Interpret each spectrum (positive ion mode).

MsmsSpectrum(Title="F1", PrecursorMz=554.2971, data=[(86.0994, 12), (102.0572, 7), (120.0829, 100), (121.0855, 10), (165.1036, 53, "C9H13N2O+"), (166.0874, 10, "C9H12NO2+"), (197.1297, 9, "C10H17N2O2+"), (214.0849, 6), (214.1551, 10, "C10H20N3O2+"), (229.1546, 9), (242.0812, 18), (248.1423, 7), (259.1070, 17), (276.1349, 33, "C14H18N3O3+"), (277.1409, 9), (279.1744, 13), (389.2171, 10), (390.2026, 6, "C20H28N3O5+")])
-> C29H40N5O6+; most likely C29H39N5O6 as [M+H]+. No structure assigned. Class: Polypeptides. Retention time: 257 s.
Structure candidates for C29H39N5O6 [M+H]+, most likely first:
- 11% CC(C)CC(NC(=O)C(CCC(N)=O)NC(=O)C(N)Cc1ccccc1)C(=O)NC(Cc1ccccc1)C(=O)O (in silico)
- 6% CCC(C)C(NC(=O)C(CCC(N)=O)NC(=O)C(N)Cc1ccccc1)C(=O)NC(Cc1ccccc1)C(=O)O (in silico)
- 83% other

MsmsSpectrum(Title="F2", PrecursorMz=570.4213, data=[(86.1001, 4), (136.0790, 5), (141.1054, 4), (185.1663, 35, "C10H21N2O+"), (186.1686, 4), (199.1819, 67, "C11H23N2O+"), (201.1196, 7), (213.1596, 18), (227.1763, 100, "C12H23N2O2+"), (228.1750, 8, "C16H22N+"), (229.1596, 8, "C16H21O+"), (242.1550, 6, "C16H20NO+"), (326.2478, 4), (340.2618, 27, "C18H34N3O3+"), (344.2532, 6), (399.2341, 6), (439.3275, 5), (440.3264, 5, "C22H42N5O4+")])
-> Ion formula probably C29H56N5O6+. Retention time: 269 s.
Structure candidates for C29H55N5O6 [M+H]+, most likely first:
- 6% CC(C)CC(N)C(=O)NC(C(=O)NC(CC(C)C)C(=O)NC(CC(C)C)C(=O)NC(CC(C)C)C(=O)O)C(C)C
- 5% CCC(C)C(NC(=O)C(N)CC(C)C)C(=O)NC(C(=O)NC(C(=O)NC(C(=O)O)C(C)C)C(C)CC)C(C)CC (in silico)
- 3% CCC(C)C(NC(=O)C(N)CC(C)C)C(=O)NC(CC(C)C)C(=O)NC(CC(C)C)C(=O)NC(C(=O)O)C(C)C (in silico)
- 3% CCC(C)C(N)C(=O)NC(C(=O)NC(CC(C)C)C(=O)NC(CC(C)C)C(=O)NC(C(=O)O)C(C)CC)C(C)C (in silico)
- 83% other

MsmsSpectrum(Title="F3", PrecursorMz=315.2641, data=[(95.0877, 4), (137.1346, 2), (155.1443, 19, "C10H19O+"), (212.2014, 100, "C13H26NO+"), (213.2062, 14)])
-> Tentatively 2-[3-(decanoylamino)propyl-dimethylazaniumyl]acetate, CCCCCCCCCC(=O)NCCC[N+](C)(C)CC(=O)[O-] (C17H34N2O3, [M+H]+). Retention time: 280 s.
Structure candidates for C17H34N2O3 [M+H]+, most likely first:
- 53% 2-[3-(decanoylamino)propyl-dimethylazaniumyl]acetate, CCCCCCCCCC(=O)NCCC[N+](C)(C)CC(=O)[O-]
- 47% other

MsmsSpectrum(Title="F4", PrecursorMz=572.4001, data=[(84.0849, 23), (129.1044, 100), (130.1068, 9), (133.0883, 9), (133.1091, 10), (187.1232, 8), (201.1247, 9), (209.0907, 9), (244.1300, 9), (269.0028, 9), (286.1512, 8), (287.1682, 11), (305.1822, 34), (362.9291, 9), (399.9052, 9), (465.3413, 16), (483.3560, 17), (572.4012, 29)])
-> The ion is C28H54N5O7+. This scan alone may not settle the call. Much of the strong signal is not assigned to this ion. Retention time: 340 s.

MsmsSpectrum(Title="F5", PrecursorMz=671.4711, data=[(84.0843, 7), (129.1039, 74, "C6H13N2O+"), (130.1085, 7), (186.1250, 100, "C8H16N3O2+"), (187.1288, 13), (243.1475, 8), (268.2272, 9), (281.1994, 6, "C14H25N4O2+"), (347.2293, 8, "C15H31N4O5+"), (404.2505, 6, "C17H34N5O6+"), (435.3350, 13), (436.3377, 5), (453.3443, 18), (454.3464, 5), (548.4126, 10), (566.4272, 43), (567.4363, 12), (671.4683, 33, "precursor")])
-> C33H63N6O8+; most likely C33H62N6O8 as [M+H]+. No structure assigned. Retention time: 354 s.

MsmsSpectrum(Title="F6", PrecursorMz=415.2116, data=[(91.0574, 6), (98.9769, 5), (108.0940, 6), (111.0451, 5, "C6H7O2+"), (119.0863, 100, "C9H11+"), (120.0908, 6), (123.0427, 6), (130.0703, 6), (133.0648, 6, "C9H9O+"), (135.0825, 31), (190.9640, 10), (202.9325, 6), (216.2304, 5), (241.0426, 5), (241.1437, 5, "C13H21O4+"), (255.0907, 5), (263.9662, 5), (354.9961, 5)])
-> Ion formula probably C24H31O6+. Retention time: 358 s.

MsmsSpectrum(Title="F7", PrecursorMz=846.4441, data=[(119.0881, 37), (135.0806, 6, "C9H11O+"), (171.1157, 7), (184.0742, 5), (223.1534, 5), (281.1388, 7, "C15H21O5+"), (335.3004, 6), (393.3022, 7, "C24H41O4+"), (415.2110, 36), (416.2111, 15, "C23H30NO6+"), (437.1926, 100, "C33H25O+"), (454.1729, 5, "C21H28NO10+"), (579.8214, 6), (729.1606, 5), (808.0035, 8), (831.9195, 7), (843.3657, 5), (843.8630, 6)])
-> Tentatively Austinoneol, C=C1C2(C)CC3=C(C)C4(C=CC(=O)OC4(C)C)CCC3(C)C1(C(=O)OC)C(=O)C2O or a related isomer (C24H30O6, [2M+NH4]+). This ion alone may not settle the call. Retention time: 361 s.

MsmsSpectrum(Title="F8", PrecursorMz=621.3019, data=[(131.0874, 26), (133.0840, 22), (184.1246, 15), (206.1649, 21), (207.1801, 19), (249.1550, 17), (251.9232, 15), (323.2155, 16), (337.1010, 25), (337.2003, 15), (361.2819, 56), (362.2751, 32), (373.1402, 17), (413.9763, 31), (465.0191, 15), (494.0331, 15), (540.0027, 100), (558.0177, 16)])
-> The ion is C29H50O12P+. This scan alone may not settle the call. Much of the strong signal is not assigned to this ion. Retention time: 376 s.

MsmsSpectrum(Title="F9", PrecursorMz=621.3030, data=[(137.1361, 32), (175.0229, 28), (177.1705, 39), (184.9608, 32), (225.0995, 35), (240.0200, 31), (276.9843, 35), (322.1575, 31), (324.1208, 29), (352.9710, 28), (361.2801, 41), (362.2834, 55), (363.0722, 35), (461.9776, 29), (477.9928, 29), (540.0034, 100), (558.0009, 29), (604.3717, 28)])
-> The ion is C29H50O12P+. This scan alone may not settle the call. Much of the strong signal is not assigned to this ion. Retention time: 377 s.

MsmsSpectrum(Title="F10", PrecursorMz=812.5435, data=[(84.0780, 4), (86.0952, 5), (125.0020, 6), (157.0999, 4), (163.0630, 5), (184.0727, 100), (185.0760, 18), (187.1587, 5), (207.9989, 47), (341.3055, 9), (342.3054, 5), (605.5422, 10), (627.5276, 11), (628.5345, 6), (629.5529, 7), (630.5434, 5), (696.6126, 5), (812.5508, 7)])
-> The ion is C44H79NO10P+. Retention time: 388 s.

MsmsSpectrum(Title="F11", PrecursorMz=501.1919, data=[(107.0862, 15), (121.0679, 53, "C5H13OS+"), (135.0826, 18, "C6H12FO2+"), (159.0824, 16, "C8H12FO2+"), (171.0825, 28, "C9H12FO2+"), (173.0976, 25), (179.0869, 26), (205.0689, 44), (257.1356, 15), (260.1164, 24), (265.1593, 64, "C19H21O+"), (275.1424, 100), (276.1508, 23), (277.1529, 14), (293.1527, 57, "C18H20F3+"), (295.1445, 29), (296.1636, 13), (313.1592, 21, "C23H21O+")])
-> Tentatively Fluticasone propionate, CCC(=O)OC1(C(=O)SCF)C(C)CC2C3CC(F)C4=CC(=O)C=CC4(C)C3(F)C(O)CC21C (C25H31F3O5S, [M+H]+). Class: Steroids and steroid derivatives. Retention time: 392 s.
Structure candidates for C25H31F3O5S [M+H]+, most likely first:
- 65% Fluticasone propionate, CCC(=O)OC1(C(=O)SCF)C(C)CC2C3CC(F)C4=CC(=O)C=CC4(C)C3(F)C(O)CC21C
- 35% other

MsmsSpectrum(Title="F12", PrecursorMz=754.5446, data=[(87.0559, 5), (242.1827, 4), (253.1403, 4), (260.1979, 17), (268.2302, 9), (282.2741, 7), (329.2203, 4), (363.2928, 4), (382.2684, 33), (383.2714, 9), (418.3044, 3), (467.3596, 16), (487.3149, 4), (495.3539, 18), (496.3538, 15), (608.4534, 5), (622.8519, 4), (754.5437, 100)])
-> Low-mass fragments fit 87.0559 C3H7N2O+. No confident formula. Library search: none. Retention time: 392 s.

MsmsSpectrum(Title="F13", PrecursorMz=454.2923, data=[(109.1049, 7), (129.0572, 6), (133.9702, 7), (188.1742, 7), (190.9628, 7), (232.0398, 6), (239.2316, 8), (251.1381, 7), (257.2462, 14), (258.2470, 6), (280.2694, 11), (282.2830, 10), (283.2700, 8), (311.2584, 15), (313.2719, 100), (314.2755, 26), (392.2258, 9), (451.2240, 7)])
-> The ion is C21H45NO7P+. This scan alone may not settle the call. Retention time: 394 s.

MsmsSpectrum(Title="F14", PrecursorMz=573.3018, data=[(82.0684, 5), (100.0526, 3), (121.1054, 4), (155.0096, 8), (155.0801, 4), (163.1759, 3), (173.0205, 4), (184.0754, 11), (196.0728, 3), (222.1225, 3), (224.0086, 4), (310.2151, 3), (313.2743, 100, "C19H37O3+"), (314.2782, 25), (428.9202, 4), (459.2471, 3), (511.2562, 4), (537.2812, 3)])
-> A weak lead: LPI 16:0, C25H49O12P, [M+H]+. This scan alone may not settle the call. Retention time: 394 s.

MsmsSpectrum(Title="F15", PrecursorMz=518.3189, data=[(95.0883, 17), (102.0635, 8), (104.1074, 11, "C5H14NO+"), (145.0194, 9), (146.9824, 100, "C2H5NaO4P+"), (147.1228, 8), (151.1524, 8), (184.0740, 62), (185.0743, 16), (290.9341, 9), (313.2737, 48, "C19H37O3+"), (314.2808, 15), (371.1258, 8), (448.7225, 9), (459.2451, 38), (499.2190, 8), (502.3537, 8), (518.3154, 17)])
-> A weak lead: LPC 16:0, C24H50NO7P, [M+Na]+. Retention time: 396 s.

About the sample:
Sample origin: Homo sapiens
Instrument: maXis
Study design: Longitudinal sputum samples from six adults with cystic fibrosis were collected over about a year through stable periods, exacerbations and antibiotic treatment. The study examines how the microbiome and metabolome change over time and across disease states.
Clinical group: cystic fibrosis
Material: sputum
Method: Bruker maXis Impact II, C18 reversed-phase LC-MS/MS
Extract: ethyl acetate and methanol
Data set: Longitudinal CF Sputum Samples
Keywords: Cystic Fibrosis
Repository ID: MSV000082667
